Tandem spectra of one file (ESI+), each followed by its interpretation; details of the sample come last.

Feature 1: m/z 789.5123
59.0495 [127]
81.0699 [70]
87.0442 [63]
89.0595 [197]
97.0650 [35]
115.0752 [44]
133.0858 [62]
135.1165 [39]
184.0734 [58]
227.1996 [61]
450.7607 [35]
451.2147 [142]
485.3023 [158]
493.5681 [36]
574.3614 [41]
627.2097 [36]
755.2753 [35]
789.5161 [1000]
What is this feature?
Tentative composition C40H78KO12+. This ion alone may not settle the call. Confidence 0.72. tR 8.9 min.

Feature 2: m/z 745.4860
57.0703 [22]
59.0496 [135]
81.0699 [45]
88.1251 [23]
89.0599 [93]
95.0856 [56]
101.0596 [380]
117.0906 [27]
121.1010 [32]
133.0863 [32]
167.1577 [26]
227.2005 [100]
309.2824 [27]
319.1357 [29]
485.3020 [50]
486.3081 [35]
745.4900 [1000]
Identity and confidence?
Likely formula C38H74O11 ([M+K]+, ion C38H74KO11+). This ion alone may not settle the call. Confidence 0.82. tR 9.0 min.

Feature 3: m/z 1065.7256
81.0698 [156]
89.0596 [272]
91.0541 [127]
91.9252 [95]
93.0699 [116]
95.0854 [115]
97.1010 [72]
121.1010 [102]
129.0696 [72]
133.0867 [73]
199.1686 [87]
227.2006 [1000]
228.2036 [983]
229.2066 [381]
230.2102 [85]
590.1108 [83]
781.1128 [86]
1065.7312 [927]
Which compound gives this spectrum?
Likely formula C54H106O18 ([M+Na]+, ion C54H106NaO18+). This ion alone may not settle the call. Confidence 0.70. tR 9.1 min.

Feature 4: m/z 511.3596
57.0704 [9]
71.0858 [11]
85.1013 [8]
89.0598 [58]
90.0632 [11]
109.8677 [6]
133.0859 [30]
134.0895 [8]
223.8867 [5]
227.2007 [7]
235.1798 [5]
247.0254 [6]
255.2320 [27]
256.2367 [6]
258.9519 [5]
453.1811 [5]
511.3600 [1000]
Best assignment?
Tentative composition C27H52NaO7+. This ion alone may not settle the call. Confidence 0.80. tR 9.0 min.

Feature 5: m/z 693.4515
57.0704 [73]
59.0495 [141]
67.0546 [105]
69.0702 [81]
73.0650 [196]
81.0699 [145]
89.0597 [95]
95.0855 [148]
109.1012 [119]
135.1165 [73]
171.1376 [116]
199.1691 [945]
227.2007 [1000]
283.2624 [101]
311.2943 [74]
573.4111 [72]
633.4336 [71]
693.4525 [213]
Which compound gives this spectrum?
Tentative composition C37H66NaO10+. A better scan would help confirm this. Confidence 0.54. tR 8.9 min.

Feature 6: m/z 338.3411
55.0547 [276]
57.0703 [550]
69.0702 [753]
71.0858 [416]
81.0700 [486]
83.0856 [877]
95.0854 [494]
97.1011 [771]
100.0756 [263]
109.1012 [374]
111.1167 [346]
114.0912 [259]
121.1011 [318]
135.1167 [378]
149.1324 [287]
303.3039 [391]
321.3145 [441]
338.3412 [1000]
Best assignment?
Likely formula C22H43NO ([M+H]+, ion C22H44NO+). Class: Fatty Acyls. Confidence 0.95. tR 8.9 min.

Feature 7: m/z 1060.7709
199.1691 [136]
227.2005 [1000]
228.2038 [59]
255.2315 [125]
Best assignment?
Likely formula C54H106O18 ([M+NH4]+, ion C54H110NO18+). Confidence 0.75. tR 9.1 min.
Possible structures for C54H106O18 [M+NH4]+ (probability): 0.12 CCCCCCCCCCCC(=O)OCCOCCOCCOCCOCCOCCOCCOCCOCCOCCOCCOCCOCCOCCOCCOC(=O)CCCCCCCCCCC (in silico); 0.05 CCCCCCCCCCCCCC(=O)OCCOCCOCCOCCOCCOCCOCCOCCOCCOCCOCCOCCOCCOCCOCCOC(=O)CCCCCCCCC (in silico); 0.83 not listed

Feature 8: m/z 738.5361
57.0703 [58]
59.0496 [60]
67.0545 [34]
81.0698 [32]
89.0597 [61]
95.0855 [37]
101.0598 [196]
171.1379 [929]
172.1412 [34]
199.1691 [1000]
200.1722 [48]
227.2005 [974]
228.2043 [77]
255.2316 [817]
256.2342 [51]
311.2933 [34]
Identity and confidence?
Tentative composition C38H76NO12+. Confidence 0.51. tR 8.9 min.

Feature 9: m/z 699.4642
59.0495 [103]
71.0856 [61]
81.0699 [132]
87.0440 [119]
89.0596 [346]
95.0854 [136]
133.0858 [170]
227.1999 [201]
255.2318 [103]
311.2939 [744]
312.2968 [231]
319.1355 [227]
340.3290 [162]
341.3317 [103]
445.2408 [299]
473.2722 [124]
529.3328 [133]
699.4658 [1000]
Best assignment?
Low-mass fragments fit 95.0854 C7H11+, 89.0596 C4H9O2+, 87.0440 C4H7O2+, 81.0699 C6H9+, 71.0856 C5H11+, 59.0495 C3H7O+. Often a marker: 89.0596 (polyethylene glycol unit); isomers are possible. tR 9.0 min.

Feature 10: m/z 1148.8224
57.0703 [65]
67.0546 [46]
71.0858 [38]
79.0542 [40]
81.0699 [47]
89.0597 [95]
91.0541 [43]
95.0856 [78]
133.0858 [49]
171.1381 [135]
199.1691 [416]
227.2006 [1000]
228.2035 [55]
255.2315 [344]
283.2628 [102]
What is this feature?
Low-mass fragments fit 171.1381 C10H19O2+, 95.0856 C7H11+, 89.0597 C4H9O2+, 57.0703 C4H9+. tR 9.1 min.

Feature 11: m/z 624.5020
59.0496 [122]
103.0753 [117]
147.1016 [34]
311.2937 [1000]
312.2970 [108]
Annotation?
Fragments: 311.2937 C20H39O2+, 103.0753 C5H11O2+, 59.0496 C3H7O+. [M+NH4]+ of C33H66O9; a weak lead is CCCCCCCCCCCCCCCCCC(=O)OCCOCCOCCOCCOCCOCCOCCOC or something close to it. Class: Fatty Acyls. Confidence 0.70. tR 9.0 min.
Possible structures for C33H66O9 [M+NH4]+ (probability): 0.70 CCCCCCCCCCCCCCCCCC(=O)OCCOCCOCCOCCOCCOCCOCCOC; 0.30 not listed

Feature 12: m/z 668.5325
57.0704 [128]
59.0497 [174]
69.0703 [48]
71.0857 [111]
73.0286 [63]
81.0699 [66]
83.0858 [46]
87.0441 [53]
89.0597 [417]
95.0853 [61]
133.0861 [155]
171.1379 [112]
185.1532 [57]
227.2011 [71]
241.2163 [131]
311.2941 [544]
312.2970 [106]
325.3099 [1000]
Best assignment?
Low-mass fragments fit 171.1379 C10H19O2+, 95.0853 C7H11+, 89.0597 C4H9O2+, 81.0699 C6H9+, 73.0286 C3H5O2+, 71.0857 C5H11+, 59.0497 C3H7O+, 57.0704 C4H9+. Often a marker: 89.0597 (polyethylene glycol unit); isomers are possible. tR 8.9 min.

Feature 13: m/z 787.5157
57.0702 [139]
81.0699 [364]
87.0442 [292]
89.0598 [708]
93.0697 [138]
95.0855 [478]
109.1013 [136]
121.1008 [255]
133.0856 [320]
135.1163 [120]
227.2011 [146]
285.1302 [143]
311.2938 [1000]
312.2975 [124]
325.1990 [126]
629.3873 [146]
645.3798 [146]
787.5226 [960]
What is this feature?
Low-mass fragments fit 121.1008 C9H13+, 109.1013 C8H13+, 95.0855 C7H11+, 93.0697 C7H9+, 89.0598 C4H9O2+, 87.0442 C4H7O2+, 81.0699 C6H9+, 57.0702 C4H9+. Often a marker: 89.0598 (polyethylene glycol unit); isomers are possible. tR 8.9 min.

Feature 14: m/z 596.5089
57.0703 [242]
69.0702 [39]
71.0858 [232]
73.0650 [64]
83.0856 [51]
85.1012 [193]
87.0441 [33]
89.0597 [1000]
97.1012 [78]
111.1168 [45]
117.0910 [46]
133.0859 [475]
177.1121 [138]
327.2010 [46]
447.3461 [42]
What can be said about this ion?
[M+NH4]+ of C32H66O8; a weak lead is CCCCCCCCCCCCCCCCCCOCCOCCOCCOCCOCCOCCOCCO or something close to it. Class: Organooxygen compounds. Confidence 0.51. tR 8.9 min.
Possible structures for C32H66O8 [M+NH4]+ (probability): 0.51 CCCCCCCCCCCCCCCCCCOCCOCCOCCOCCOCCOCCOCCO; 0.49 not listed

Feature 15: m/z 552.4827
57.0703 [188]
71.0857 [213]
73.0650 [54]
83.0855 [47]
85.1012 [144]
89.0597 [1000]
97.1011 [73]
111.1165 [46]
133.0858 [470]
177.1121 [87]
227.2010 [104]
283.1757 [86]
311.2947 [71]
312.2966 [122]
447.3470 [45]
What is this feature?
Main product ions: 85.1012 C6H13+, 71.0857 C5H11+, 57.0703 C4H9+. [M+NH4]+ of C30H62O7; a weak lead is CCCCCCCCCCCCCCCCCCOCCOCCOCCOCCOCCOCCO or something close to it. Class: Organooxygen compounds. Confidence 0.66. tR 9.0 min.
Possible structures for C30H62O7 [M+NH4]+ (probability): 0.66 CCCCCCCCCCCCCCCCCCOCCOCCOCCOCCOCCOCCO; 0.34 not listed

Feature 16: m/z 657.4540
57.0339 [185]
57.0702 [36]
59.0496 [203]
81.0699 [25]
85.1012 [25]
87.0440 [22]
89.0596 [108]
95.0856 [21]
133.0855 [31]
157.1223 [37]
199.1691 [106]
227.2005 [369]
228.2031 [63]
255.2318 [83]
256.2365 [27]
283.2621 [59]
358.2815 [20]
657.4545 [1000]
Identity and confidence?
Tentative composition C36H65O10+. This spectrum alone may not be enough to confirm it. Confidence 0.58. tR 8.9 min.

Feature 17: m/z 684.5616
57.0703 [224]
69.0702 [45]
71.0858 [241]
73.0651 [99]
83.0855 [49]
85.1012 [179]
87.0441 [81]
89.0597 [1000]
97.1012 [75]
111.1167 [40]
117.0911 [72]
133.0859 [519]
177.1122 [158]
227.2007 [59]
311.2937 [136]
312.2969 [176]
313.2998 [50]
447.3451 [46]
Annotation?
[M+NH4]+ of C36H74O10; a weak lead is CCCCCCCCCCCCCCCCCCOCCOCCOCCOCCOCCOCCOCCOCCOCCO or something close to it. Class: Organooxygen compounds. Confidence 0.54. tR 8.9 min.
Possible structures for C36H74O10 [M+NH4]+ (probability): 0.54 CCCCCCCCCCCCCCCCCCOCCOCCOCCOCCOCCOCCOCCOCCOCCO; 0.46 not listed

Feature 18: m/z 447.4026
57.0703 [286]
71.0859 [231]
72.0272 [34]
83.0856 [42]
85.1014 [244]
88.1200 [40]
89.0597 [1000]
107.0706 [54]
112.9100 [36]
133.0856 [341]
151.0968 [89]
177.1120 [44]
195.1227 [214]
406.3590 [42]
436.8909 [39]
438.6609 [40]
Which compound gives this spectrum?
[M+H]+ of C26H54O5; a weak lead is 2-[2-[2-(2-octadecoxyethoxy)ethoxy]ethoxy]ethanol, CCCCCCCCCCCCCCCCCCOCCOCCOCCOCCO or something close to it. Class: Organooxygen compounds. Confidence 0.53. tR 9.0 min.
Possible structures for C26H54O5 [M+H]+ (probability): 0.53 2-[2-[2-(2-octadecoxyethoxy)ethoxy]ethoxy]ethanol, CCCCCCCCCCCCCCCCCCOCCOCCOCCOCCO; 0.47 not listed

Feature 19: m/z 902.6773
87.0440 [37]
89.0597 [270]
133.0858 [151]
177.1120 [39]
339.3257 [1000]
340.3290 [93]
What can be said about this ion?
[M+NH4]+ of C46H92O15; a weak lead is CCCCCCCCCCCCCCCCCCCC(=O)OCCOCCOCCOCCOCCOCCOCCOCCOCCOCCOCCOCCOCCO or something close to it. Confidence 0.68. tR 9.0 min.
Possible structures for C46H92O15 [M+NH4]+ (probability): 0.68 CCCCCCCCCCCCCCCCCCCC(=O)OCCOCCOCCOCCOCCOCCOCCOCCOCCOCCOCCOCCOCCO; 0.32 not listed

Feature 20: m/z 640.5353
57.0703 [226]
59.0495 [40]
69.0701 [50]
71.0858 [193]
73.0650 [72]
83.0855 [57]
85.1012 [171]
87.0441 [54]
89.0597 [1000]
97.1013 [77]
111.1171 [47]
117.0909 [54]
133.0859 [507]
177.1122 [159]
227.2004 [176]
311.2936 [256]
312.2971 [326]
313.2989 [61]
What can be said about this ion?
Fragments: 311.2936 C20H39O2+, 57.0703 C4H9+. [M+NH4]+ of C34H70O9; a weak lead is CCCCCCCCCCCCCCCCCCOCCOCCOCCOCCOCCOCCOCCOCCO or something close to it. Class: Organooxygen compounds. Confidence 0.53. tR 8.9 min.
Possible structures for C34H70O9 [M+NH4]+ (probability): 0.53 CCCCCCCCCCCCCCCCCCOCCOCCOCCOCCOCCOCCOCCOCCO; 0.47 not listed

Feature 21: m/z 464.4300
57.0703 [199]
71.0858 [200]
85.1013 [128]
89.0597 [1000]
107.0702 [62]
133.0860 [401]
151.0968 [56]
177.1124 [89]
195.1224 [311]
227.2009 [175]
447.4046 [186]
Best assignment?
[M+NH4]+ of C26H54O5; a weak lead is 2-[2-[2-(2-octadecoxyethoxy)ethoxy]ethoxy]ethanol, CCCCCCCCCCCCCCCCCCOCCOCCOCCOCCO or something close to it. Confidence 0.67. tR 9.0 min.
Possible structures for C26H54O5 [M+NH4]+ (probability): 0.67 2-[2-[2-(2-octadecoxyethoxy)ethoxy]ethoxy]ethanol, CCCCCCCCCCCCCCCCCCOCCOCCOCCOCCO; 0.33 not listed

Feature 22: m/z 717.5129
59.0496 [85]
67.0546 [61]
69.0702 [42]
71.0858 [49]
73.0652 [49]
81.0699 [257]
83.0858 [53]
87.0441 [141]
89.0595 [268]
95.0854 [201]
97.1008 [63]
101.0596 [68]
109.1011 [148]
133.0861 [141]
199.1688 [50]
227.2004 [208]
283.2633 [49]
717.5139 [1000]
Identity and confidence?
Formula candidates: C39H73O11+ (score 0.40, explains 93%). Low-mass fragments fit 109.1011 C8H13+, 101.0596 C5H9O2+, 97.1008 C7H13+, 95.0854 C7H11+, 89.0595 C4H9O2+, 87.0441 C4H7O2+, 81.0699 C6H9+, 59.0496 C3H7O+. Often a marker: 89.0595 (polyethylene glycol unit); isomers are possible. tR 8.9 min.

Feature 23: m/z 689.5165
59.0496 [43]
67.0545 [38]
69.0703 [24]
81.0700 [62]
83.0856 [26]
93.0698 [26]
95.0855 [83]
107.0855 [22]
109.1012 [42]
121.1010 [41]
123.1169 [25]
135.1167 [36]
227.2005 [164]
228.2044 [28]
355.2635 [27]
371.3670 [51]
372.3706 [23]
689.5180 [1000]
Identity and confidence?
[M+Na]+ of C36H74O10; a weak lead is CCCCCCCCCCCCOCC(C)OCC(C)OCC(C)OCC(C)OCC(C)OCC(C)OCCOCCOCCO or something close to it. Class: Organooxygen compounds. This ion alone may not settle the call. Confidence 0.52. tR 8.9 min.

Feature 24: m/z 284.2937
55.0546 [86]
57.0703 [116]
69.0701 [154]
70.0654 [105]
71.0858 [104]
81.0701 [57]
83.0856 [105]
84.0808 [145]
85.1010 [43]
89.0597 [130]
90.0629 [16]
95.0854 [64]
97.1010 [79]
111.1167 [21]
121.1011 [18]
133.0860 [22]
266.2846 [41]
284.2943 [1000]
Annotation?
Likely formula C18H37NO ([M+H]+, ion C18H38NO+). Confidence 0.88. tR 8.9 min.
Possible structures for C18H37NO [M+H]+ (probability): 0.18 N-octadecylidenehydroxylamine, CCCCCCCCCCCCCCCCCC=NO; 0.82 not listed

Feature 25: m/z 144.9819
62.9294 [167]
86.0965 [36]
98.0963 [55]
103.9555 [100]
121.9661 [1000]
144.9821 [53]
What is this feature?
Likely inorganic or metal-containing ion. Confidence 0.80. tR 9.0 min.

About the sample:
Organism or sample type: Homo sapiens
Mass spectrometer: Q Exactive
Study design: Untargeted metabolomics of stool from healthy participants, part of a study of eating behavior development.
Extract: ethanol-water (9:1)
Method: C18 RP-UHPLC, Q Exactive, positive mode
Clinical group: healthy
Material: stool
Dataset: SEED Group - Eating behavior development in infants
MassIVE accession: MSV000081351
